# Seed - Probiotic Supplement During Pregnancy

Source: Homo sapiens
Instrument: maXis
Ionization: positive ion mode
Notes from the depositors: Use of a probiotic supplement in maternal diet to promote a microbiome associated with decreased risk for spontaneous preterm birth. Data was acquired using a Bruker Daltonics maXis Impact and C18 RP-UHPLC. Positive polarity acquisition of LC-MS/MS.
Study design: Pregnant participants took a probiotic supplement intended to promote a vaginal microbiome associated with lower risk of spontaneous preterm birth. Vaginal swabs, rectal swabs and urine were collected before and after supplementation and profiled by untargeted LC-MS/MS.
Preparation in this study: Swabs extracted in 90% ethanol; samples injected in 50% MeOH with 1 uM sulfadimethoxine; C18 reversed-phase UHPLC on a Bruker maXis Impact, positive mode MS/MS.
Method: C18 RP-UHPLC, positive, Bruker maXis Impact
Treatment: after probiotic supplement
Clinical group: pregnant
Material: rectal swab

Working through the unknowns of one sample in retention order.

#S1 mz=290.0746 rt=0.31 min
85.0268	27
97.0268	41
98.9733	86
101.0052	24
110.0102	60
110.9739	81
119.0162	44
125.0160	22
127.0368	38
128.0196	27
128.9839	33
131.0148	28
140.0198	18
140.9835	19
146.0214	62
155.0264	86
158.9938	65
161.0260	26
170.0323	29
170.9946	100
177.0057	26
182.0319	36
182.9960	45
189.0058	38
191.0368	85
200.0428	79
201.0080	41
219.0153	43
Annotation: Mass differences fit C6H10O5 to 128.0196, C6H12O6 to 110.0102. Formula candidates: C8H20NO6S2+ 0.10.

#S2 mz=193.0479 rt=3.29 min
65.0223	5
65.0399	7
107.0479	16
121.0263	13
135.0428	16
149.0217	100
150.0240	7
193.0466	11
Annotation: Ion C8H10NaO4+, likely [M+Na]+ of C8H10O4; structure open. Confidence 0.70.
Peak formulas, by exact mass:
  m/z 65.0223 CH5O3+ (loss of C7H5NaO)
  m/z 65.0399 C5H5+ (loss of C3H5NaO4)
  m/z 107.0479 C5H8NaO+ (loss of C3H2O3)
  m/z 121.0263 C5H6NaO2+ (loss of C3H4O2)
  m/z 193.0466 C8H10NaO4+ precursor
Ranked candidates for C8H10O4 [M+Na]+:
  0.12 3,4-dihydroxyphenylglycol, OCC(O)c1ccc(O)c(O)c1
  0.88 not listed

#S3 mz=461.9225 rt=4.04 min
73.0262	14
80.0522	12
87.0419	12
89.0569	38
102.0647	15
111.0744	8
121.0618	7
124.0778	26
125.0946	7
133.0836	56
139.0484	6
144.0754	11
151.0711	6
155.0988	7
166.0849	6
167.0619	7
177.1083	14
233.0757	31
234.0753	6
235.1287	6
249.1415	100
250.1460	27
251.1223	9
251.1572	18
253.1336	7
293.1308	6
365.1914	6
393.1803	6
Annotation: Small ions: 144.0754 C5H10N3O2+, 124.0778 C7H10NO+, 102.0647 C3H8N3O+.

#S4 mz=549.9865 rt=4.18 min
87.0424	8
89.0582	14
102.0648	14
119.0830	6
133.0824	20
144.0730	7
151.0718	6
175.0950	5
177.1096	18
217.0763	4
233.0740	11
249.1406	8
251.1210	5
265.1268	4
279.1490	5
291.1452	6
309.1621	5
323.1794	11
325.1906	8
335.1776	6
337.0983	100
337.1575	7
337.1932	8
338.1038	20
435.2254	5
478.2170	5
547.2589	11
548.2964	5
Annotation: Small ions: 102.0648 C3H8N3O+, 89.0582 C4H9O2+, 87.0424 C4H7O2+.

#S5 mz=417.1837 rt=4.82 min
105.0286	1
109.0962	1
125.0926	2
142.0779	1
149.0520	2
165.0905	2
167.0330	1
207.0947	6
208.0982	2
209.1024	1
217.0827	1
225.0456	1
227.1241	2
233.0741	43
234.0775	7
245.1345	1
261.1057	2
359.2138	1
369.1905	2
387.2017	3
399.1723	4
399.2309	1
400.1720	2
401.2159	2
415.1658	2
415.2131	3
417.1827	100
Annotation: Formula candidates: C22H29N2O4S+ 0.32.

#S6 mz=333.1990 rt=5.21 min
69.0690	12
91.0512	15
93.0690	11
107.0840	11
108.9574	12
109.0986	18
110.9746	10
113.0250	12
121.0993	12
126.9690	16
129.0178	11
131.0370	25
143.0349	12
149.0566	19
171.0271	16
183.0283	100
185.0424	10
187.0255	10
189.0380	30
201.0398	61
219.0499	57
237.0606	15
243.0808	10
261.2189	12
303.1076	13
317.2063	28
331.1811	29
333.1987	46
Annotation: Small ions: 113.0250 C5H5O3+, 69.0690 C5H9+.

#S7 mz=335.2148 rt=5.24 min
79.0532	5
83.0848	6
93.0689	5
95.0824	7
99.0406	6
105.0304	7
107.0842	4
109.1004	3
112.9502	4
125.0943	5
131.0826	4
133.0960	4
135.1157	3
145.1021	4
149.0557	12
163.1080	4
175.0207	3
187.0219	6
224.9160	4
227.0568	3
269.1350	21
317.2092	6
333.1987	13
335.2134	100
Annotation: Small ions: 133.0960 C5H13N2O2+, 83.0848 C6H11+.

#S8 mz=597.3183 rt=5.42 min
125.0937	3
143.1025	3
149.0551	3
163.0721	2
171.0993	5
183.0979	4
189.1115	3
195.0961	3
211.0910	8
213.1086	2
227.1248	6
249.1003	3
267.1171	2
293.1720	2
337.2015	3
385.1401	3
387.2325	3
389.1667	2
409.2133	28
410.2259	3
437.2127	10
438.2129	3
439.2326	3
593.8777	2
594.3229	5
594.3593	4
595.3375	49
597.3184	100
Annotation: Ion formula probably C29H50NaO11+. This ion alone may not settle the call.

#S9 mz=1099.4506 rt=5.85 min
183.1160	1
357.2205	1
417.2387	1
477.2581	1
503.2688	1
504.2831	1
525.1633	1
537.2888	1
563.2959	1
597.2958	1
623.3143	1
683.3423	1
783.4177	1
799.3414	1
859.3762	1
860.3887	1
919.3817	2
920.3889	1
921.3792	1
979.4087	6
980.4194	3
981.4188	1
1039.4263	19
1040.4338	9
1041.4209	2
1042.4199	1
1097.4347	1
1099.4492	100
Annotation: Mass differences fit C2H4O2 to 1039.4263, C6H12O6 to 919.3817.

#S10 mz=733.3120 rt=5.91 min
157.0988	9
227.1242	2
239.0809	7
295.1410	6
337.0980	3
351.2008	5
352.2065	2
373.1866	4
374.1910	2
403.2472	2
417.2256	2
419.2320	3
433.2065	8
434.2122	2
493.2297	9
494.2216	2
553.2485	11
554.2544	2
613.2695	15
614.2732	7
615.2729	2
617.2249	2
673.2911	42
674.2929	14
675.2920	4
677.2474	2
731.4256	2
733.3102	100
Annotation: Mass differences fit C2H4O2 to 673.2911, C6H12O6 to 553.2485.

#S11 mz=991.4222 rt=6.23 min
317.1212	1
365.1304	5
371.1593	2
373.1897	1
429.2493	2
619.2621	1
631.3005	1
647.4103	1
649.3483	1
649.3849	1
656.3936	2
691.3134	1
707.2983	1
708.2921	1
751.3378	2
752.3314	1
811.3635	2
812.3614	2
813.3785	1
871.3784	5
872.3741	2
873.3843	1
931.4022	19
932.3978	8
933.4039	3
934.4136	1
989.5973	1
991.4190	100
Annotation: Mass differences fit C2H4O2 to 931.4022, C6H12O6 to 811.3635.

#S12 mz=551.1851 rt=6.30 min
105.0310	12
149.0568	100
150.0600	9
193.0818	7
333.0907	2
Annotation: Ion formula probably C30H31O10+. This scan alone may not settle the call. Much of the strong signal is not assigned to this ion.

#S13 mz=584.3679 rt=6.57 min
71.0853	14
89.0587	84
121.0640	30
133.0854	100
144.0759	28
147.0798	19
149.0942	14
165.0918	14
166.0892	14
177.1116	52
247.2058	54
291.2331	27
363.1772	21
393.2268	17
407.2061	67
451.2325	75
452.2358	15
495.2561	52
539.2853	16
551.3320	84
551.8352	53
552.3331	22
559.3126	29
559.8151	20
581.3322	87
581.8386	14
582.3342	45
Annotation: Small ions: 89.0587 C4H9O2+, 71.0853 C5H11+. Possible markers: 89.0587 (polyethylene glycol unit).

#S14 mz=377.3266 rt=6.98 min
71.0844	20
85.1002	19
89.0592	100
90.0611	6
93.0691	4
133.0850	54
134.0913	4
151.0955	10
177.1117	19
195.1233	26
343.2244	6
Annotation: Ion C21H45O5+, likely [M+H]+ of C21H44O5; structure open. Confidence 0.73.
Peak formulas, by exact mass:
  m/z 71.0844 C5H11+
  m/z 85.1002 C6H13+
  m/z 93.0691 C7H9+
  m/z 151.0955 C6H15O4+
  m/z 195.1233 C8H19O5+ (loss of C13H26)
Ranked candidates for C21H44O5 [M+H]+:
  0.44 2-[2-[2-(2-tridecoxyethoxy)ethoxy]ethoxy]ethanol, CCCCCCCCCCCCCOCCOCCOCCOCCO
  0.56 not listed

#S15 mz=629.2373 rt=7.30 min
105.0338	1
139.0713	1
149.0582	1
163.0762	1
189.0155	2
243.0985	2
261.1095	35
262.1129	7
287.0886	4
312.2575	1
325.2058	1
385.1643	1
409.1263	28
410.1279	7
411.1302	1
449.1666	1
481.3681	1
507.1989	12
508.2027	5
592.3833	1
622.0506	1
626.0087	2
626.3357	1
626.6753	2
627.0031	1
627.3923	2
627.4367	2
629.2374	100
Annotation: Ion formula probably C34H38NaO10+. Confidence 0.65.
Peak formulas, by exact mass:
  m/z 189.0155 C8H6NaO4+
  m/z 243.0985 C13H16NaO3+
  m/z 629.2374 C34H38NaO10+ precursor

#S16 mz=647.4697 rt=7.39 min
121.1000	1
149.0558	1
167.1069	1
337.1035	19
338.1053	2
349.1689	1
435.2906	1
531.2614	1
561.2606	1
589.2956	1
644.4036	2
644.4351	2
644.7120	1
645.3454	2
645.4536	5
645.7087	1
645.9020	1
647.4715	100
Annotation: Formula candidates: C35H68O8P+ 0.14.

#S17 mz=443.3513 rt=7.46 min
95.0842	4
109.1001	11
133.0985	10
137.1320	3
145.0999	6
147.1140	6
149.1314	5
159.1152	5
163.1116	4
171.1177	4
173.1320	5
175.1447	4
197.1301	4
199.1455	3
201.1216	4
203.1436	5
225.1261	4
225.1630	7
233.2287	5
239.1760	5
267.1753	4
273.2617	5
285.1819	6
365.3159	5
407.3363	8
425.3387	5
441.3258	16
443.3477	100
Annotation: Ion formula probably C29H47O3+. Confidence 0.59.
Peak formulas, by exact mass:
  m/z 95.0842 C7H11+
  m/z 109.1001 C8H13+
  m/z 137.1320 C10H17+
  m/z 145.0999 C11H13+
  m/z 149.1314 C11H17+
  m/z 159.1152 C12H15+
  m/z 163.1116 C11H15O+
  m/z 171.1177 C13H15+
  m/z 173.1320 C13H17+
  m/z 203.1436 C14H19O+
  m/z 225.1261 C16H17O+
  m/z 225.1630 C17H21+
  m/z 233.2287 C17H29+
  m/z 407.3363 C29H43O+ (loss of 2 H2O)
  m/z 425.3387 C29H45O2+ (loss of H2O)
  m/z 443.3477 C29H47O3+ precursor

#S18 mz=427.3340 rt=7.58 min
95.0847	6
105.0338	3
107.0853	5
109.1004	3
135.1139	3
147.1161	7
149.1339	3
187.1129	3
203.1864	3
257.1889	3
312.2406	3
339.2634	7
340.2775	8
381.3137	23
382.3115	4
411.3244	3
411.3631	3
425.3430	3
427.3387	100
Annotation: Mass differences fit CH3NO to 382.3115. Small ions: 149.1339 C11H17+.

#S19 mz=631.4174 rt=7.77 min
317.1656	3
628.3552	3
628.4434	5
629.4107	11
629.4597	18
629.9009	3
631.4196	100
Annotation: Ion formula probably C35H60NaO8+. This ion alone may not settle the call.
